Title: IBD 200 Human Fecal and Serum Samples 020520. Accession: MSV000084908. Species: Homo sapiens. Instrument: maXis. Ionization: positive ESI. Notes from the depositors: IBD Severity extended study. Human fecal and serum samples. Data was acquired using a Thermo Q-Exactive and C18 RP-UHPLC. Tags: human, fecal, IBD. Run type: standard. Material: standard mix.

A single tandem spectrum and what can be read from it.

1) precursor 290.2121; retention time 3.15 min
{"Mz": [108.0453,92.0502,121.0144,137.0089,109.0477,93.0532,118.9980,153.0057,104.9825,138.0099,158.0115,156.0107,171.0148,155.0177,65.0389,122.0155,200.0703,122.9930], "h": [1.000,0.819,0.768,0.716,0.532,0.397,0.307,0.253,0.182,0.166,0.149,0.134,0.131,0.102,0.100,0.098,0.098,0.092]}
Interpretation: Best ion formula, uncertain: C18H28NO2+. Some main peaks are unassigned, so the spectrum may be mixed.
